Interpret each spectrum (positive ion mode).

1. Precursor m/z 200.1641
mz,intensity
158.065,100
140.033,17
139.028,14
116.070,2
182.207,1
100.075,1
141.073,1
Tentative composition C11H22NO2+. Some main peaks are unassigned, so the spectrum may be mixed. Eluted at 29.1 min.

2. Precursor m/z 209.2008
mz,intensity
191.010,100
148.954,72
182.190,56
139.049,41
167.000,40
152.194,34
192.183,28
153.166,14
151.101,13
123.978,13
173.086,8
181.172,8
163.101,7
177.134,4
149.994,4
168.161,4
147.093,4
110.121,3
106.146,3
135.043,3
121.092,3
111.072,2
Ion formula C13H25N2+; adduct and structure open. This scan alone may not settle the call. Some main peaks are unassigned, so the spectrum may be mixed. Eluted at 29.3 min.

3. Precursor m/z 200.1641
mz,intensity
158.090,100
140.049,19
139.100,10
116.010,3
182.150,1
Tentative composition C11H22NO2+. Some main peaks are unassigned, so the spectrum may be mixed. Eluted at 29.5 min.

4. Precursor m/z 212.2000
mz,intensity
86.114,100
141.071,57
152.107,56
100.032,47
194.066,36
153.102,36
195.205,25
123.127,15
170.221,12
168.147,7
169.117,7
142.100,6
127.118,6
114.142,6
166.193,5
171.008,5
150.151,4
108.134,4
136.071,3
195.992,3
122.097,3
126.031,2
Tentative composition C13H26NO+. Some main peaks are unassigned, so the spectrum may be mixed. Eluted at 29.7 min.

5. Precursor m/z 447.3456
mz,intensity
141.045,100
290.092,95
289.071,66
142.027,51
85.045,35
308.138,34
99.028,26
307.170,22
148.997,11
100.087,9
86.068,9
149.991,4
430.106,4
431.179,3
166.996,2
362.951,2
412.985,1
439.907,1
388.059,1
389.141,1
Tentative composition C28H47O4+. This scan alone may not settle the call. Some main peaks are unassigned, so the spectrum may be mixed. Eluted at 29.7 min.

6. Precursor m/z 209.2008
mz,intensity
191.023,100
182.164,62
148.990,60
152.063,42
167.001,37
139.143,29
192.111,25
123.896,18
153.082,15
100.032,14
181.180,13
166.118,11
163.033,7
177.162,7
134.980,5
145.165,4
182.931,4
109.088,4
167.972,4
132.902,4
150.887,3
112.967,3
Tentative composition C13H25N2+. This scan alone may not settle the call. Some main peaks are unassigned, so the spectrum may be mixed. Eluted at 30.0 min.

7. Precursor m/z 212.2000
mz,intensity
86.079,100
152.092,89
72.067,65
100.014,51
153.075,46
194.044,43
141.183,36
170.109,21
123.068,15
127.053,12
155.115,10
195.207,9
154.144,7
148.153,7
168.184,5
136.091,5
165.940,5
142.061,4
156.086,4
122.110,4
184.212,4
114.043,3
Tentative composition C13H26NO+. This scan alone may not settle the call. Some main peaks are unassigned, so the spectrum may be mixed. Eluted at 30.1 min.

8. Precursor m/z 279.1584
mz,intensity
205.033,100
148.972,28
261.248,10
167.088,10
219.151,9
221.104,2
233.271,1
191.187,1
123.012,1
Ion formula C16H23O4+; adduct and structure open. This scan alone may not settle the call. Some main peaks are unassigned, so the spectrum may be mixed. Eluted at 30.2 min.

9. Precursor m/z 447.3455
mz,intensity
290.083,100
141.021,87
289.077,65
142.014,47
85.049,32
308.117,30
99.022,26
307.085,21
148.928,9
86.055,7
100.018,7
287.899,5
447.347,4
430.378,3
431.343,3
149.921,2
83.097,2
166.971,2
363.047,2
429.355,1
Tentative composition C28H47O4+. This scan alone may not settle the call. Some main peaks are unassigned, so the spectrum may be mixed. Eluted at 30.5 min.

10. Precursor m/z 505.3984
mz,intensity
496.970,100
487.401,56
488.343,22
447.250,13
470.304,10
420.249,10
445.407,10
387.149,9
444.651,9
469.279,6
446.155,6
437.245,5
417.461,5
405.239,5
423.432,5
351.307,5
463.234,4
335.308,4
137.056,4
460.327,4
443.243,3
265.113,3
Tentative composition C30H53N2O4+. This scan alone may not settle the call. Some main peaks are unassigned, so the spectrum may be mixed. Eluted at 30.6 min.

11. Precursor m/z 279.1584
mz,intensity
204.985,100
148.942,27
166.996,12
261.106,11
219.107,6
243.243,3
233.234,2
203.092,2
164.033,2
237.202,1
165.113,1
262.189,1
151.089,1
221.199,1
Ion formula C16H23O4+; adduct and structure open. This scan alone may not settle the call. Some main peaks are unassigned, so the spectrum may be mixed. Eluted at 30.8 min.

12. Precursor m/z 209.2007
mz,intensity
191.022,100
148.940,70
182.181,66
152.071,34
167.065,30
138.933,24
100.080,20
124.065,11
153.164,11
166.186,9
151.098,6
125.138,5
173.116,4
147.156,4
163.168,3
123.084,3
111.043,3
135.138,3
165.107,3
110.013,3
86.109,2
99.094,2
Low-mass fragments fit 153.164 C11H21+. Eluted at 31.1 min.

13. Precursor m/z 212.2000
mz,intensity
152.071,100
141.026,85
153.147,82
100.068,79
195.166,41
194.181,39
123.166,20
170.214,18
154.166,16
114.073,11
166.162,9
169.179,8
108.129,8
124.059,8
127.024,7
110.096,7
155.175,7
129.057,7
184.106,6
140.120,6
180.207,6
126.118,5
Tentative composition C13H26NO+. This scan alone may not settle the call. Some main peaks are unassigned, so the spectrum may be mixed. Eluted at 31.3 min.

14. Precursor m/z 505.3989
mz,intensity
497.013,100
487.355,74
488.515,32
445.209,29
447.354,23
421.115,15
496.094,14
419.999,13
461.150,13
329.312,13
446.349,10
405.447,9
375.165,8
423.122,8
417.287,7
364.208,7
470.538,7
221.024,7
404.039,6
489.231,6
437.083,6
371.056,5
Tentative composition C30H53N2O4+. This scan alone may not settle the call. Some main peaks are unassigned, so the spectrum may be mixed. Eluted at 31.5 min.

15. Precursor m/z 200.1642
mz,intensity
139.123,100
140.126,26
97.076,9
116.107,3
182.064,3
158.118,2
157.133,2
Tentative composition C11H22NO2+. The call may need more than this one scan. Eluted at 31.5 min.

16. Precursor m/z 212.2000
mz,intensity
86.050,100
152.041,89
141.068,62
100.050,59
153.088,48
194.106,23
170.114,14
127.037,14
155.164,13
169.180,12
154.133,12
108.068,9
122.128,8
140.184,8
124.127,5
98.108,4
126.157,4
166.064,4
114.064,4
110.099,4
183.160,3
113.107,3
Tentative composition C13H26NO+. This scan alone may not settle the call. Some main peaks are unassigned, so the spectrum may be mixed. Eluted at 31.7 min.

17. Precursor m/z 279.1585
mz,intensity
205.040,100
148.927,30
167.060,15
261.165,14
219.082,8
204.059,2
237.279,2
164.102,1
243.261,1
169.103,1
Ion formula C16H23O4+; adduct and structure open. This scan alone may not settle the call. Some main peaks are unassigned, so the spectrum may be mixed. Eluted at 31.9 min.

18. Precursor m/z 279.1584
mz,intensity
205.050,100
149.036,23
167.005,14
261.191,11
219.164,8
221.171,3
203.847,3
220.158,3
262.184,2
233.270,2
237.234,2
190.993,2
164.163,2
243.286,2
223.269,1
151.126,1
Ion formula C16H23O4+; adduct and structure open. This scan alone may not settle the call. Some main peaks are unassigned, so the spectrum may be mixed. Eluted at 32.5 min.

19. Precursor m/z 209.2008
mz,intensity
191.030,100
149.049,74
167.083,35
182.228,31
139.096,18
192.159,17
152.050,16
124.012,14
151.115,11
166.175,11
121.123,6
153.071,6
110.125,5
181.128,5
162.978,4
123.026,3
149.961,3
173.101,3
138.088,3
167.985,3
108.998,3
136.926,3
Reads as siloxane background ion. This scan alone may not settle the call. Estimated probability 0.93. Eluted at 32.7 min.

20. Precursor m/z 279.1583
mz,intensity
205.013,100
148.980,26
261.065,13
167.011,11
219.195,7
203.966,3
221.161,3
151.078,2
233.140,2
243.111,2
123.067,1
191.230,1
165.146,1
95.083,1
Ion formula C16H23O4+; adduct and structure open. This scan alone may not settle the call. Some main peaks are unassigned, so the spectrum may be mixed. Eluted at 32.9 min.

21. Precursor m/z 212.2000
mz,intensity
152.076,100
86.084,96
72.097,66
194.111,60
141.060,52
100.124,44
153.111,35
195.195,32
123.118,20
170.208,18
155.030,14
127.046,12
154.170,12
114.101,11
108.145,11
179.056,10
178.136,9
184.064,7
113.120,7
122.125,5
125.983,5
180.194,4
Tentative composition C13H26NO+. This scan alone may not settle the call. Some main peaks are unassigned, so the spectrum may be mixed. Eluted at 33.1 min.

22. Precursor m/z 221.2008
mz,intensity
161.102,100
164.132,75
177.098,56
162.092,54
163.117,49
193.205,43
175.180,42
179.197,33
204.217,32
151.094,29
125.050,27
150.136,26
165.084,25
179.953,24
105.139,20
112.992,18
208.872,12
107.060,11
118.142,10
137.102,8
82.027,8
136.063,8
Losses from the precursor: CO to 193.205. Low-mass fragments fit 107.060 C6H7N2+. Eluted at 33.6 min.

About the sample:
Instrument: LTQ Velos ETD
Study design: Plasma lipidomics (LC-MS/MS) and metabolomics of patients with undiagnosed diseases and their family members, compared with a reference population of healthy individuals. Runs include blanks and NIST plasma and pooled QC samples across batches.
Method: LC-MS/MS lipidomics, positive mode
Run type: blank
Data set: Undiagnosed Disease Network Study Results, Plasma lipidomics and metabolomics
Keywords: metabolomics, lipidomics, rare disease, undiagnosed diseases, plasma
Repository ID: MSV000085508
